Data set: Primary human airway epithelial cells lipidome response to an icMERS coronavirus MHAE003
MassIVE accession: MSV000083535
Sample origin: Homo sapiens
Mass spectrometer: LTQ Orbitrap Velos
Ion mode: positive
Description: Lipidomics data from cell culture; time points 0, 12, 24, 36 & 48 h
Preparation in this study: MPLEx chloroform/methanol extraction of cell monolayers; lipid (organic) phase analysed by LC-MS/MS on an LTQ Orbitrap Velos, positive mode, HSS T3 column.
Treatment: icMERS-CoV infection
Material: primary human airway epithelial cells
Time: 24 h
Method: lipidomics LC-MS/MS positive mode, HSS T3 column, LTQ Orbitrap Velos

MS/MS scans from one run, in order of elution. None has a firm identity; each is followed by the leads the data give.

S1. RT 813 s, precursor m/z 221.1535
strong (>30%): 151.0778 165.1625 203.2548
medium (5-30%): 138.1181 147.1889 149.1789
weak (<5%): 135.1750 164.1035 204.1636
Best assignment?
The ion is C14H21O2+. A better scan would help confirm this. Much of the strong signal is not assigned to this ion.

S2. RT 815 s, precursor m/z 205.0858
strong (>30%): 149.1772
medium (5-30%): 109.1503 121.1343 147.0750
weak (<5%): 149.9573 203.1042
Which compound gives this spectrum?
The ion is C12H13O3+. A better scan would help confirm this. Much of the strong signal is not assigned to this ion.

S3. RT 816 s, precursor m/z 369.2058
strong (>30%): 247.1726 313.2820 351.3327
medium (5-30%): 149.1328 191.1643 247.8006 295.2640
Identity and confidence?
The ion is C23H29O4+. A better scan would help confirm this. Much of the strong signal is not assigned to this ion.

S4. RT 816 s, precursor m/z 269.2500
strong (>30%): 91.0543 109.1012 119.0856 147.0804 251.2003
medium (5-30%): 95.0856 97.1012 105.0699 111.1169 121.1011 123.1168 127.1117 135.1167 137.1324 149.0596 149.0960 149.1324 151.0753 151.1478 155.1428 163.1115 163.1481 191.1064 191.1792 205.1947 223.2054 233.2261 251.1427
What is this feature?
No confident formula. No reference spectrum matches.

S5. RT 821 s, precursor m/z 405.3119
strong (>30%): 170.1411 405.3106 [precursor]
medium (5-30%): 155.1177 [C8H15N2O+] 169.1334 [C9H17N2O+] 219.1376 [C14H19O2+ (C10H22N2O lost)]
weak (<5%): 151.1228 292.1904
Best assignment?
Tentative composition C24H41N2O3+. A better scan would help confirm this. Confidence 0.75.

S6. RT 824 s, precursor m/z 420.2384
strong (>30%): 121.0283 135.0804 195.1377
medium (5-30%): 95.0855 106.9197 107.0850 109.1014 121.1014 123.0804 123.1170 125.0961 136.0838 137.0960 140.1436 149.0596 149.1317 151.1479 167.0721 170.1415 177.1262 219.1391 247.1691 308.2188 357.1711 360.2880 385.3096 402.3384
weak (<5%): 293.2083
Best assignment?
By mass alone: 151.1479 C11H19+, 149.1317 C11H17+, 140.1436 C9H18N+, 123.1170 C9H15+, 121.1014 C9H13+, 109.1014 C8H13+, 107.0850 C8H11+, 95.0855 C7H11+. No confident formula. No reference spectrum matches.

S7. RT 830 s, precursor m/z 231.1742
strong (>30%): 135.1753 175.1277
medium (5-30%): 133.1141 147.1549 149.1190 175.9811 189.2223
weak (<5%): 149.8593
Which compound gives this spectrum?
The ion is C16H23O+. A better scan would help confirm this. Much of the strong signal is not assigned to this ion.

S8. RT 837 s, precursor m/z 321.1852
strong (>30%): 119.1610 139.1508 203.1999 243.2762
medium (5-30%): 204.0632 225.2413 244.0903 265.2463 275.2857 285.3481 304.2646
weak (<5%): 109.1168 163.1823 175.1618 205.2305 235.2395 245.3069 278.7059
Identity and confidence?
The ion is C22H25O2+. A better scan would help confirm this. Much of the strong signal is not assigned to this ion.

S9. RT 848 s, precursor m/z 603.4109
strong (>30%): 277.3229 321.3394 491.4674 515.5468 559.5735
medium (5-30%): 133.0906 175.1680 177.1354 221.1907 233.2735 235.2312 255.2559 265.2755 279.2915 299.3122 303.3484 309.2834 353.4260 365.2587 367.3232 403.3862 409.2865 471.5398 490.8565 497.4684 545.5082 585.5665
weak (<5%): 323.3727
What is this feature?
Tentative composition C32H59O10+. A better scan would help confirm this. Much of the strong signal is not assigned to this ion.

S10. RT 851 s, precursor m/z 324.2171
strong (>30%): 95.0856 [C7H11+] 109.1013 [C8H13+] 123.1166 [C9H15+] 135.0804 [C9H11O+ (C9H19NO3 lost)] 149.0595 [C9H9O2+ (C9H21NO2 lost)] 149.0959 [C10H13O+ (C8H17NO3 lost)] 149.1324 [C11H17+ (C7H13NO4 lost)] 153.0545 [C8H9O3+ (C10H21NO lost)] 201.1273 209.1164 [C12H17O3+ (C6H13NO lost)] 247.1690 [C16H23O2+ (C2H7NO2 lost)] 267.1145 282.2795 296.2950 306.2498 306.3160
medium (5-30%): 97.1013 [C7H13+] 107.0861 [C8H11+] 119.0862 [C9H11+] 120.0897 121.1011 [C9H13+] 124.1198 151.1485 [C11H19+ (C7H11NO4 lost)] 156.1376 [C9H18NO+ (C9H12O3 lost)] 173.0955 [C12H13O+ (C6H17NO3 lost)] 201.0894 295.1672 303.2238
Which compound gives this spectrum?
The ion is C18H30NO4+. A better scan would help confirm this. Confidence 0.92.

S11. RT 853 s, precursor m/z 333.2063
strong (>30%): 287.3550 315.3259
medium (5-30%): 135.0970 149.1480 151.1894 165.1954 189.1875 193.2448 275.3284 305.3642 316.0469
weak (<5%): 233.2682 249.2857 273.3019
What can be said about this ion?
The ion is C20H29O4+. A better scan would help confirm this. Much of the strong signal is not assigned to this ion.

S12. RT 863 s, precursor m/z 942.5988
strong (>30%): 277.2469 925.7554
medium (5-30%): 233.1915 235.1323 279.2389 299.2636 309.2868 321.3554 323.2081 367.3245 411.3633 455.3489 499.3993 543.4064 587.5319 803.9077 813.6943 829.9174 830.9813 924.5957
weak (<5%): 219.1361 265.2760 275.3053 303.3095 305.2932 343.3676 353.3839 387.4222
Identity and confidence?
The ion is C46H88NO18+. A better scan would help confirm this. Much of the strong signal is not assigned to this ion.

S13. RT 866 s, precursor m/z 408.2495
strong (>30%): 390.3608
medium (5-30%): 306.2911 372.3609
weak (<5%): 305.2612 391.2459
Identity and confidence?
Tentative composition C21H34N3O5+. A better scan would help confirm this. Much of the strong signal is not assigned to this ion.

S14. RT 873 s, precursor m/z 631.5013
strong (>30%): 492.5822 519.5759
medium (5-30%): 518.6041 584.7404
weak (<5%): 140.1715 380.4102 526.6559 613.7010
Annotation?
Tentative composition C36H68N2NaO5+. A better scan would help confirm this. Much of the strong signal is not assigned to this ion.

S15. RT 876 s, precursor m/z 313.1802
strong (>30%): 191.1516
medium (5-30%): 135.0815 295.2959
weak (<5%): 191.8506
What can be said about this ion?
The ion is C20H25O3+. A better scan would help confirm this. Much of the strong signal is not assigned to this ion.

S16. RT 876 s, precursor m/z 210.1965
strong (>30%): 153.1386 [C9H17N2+ (C3H7N lost)]
medium (5-30%): 96.0809 [C6H10N+ (C6H14N2 lost)] 98.0966 [C6H12N+ (C6H12N2 lost)] 113.1073 [C6H13N2+ (C6H11N lost)] 138.1277 [C9H16N+ (C3H8N2 lost)] 148.1118 149.0238 150.0267 193.1699 [C12H21N2+ (NH3 lost)] 210.1965 [precursor]
weak (<5%): 125.0964
What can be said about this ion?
Likely formula C12H23N3 ([M+H]+, ion C12H24N3+). Confidence 0.83.

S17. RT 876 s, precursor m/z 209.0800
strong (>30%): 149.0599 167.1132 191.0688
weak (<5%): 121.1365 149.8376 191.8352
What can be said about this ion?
Tentative composition C11H13O4+. A better scan would help confirm this.

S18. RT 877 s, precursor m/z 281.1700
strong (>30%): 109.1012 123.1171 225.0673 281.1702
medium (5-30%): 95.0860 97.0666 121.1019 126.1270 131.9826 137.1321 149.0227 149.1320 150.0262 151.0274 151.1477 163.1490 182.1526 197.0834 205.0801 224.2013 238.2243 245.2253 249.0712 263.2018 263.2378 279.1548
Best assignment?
By mass alone: 163.1490 C12H19+, 151.1477 C11H19+, 137.1321 C10H17+, 123.1171 C9H15+, 121.1019 C9H13+, 109.1012 C8H13+, 95.0860 C7H11+. No confident formula. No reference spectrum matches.

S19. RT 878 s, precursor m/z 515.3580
strong (>30%): 121.0648 [C8H9O+] 133.0859 165.0909 [C10H13O2+] 233.1898 [C16H25O+] 277.2162 [C18H29O2+]
medium (5-30%): 147.0804 [C10H11O+] 149.0960 [C10H13O+] 177.1120 209.1170 [C12H17O3+]
weak (<5%): 93.0700 163.1116 [C11H15O+] 191.1064 259.2060 403.2321
What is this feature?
[M+H]+ of C28H50O8; best candidate, uncertain: CC(C)(C)CC(C)(C)c1ccc(OCCOCCOCCOCCOCCOCCOCCO)cc1. Class: Benzene and substituted derivatives. Confidence 0.67.
Ranked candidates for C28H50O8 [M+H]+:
- CC(C)(C)CC(C)(C)c1ccc(OCCOCCOCCOCCOCCOCCOCCO)cc1: 67%
- CCCCCCCCc1ccc(OCCOCCOCCOCCOCCOCCOCCO)cc1: 3%
- something else: 30%
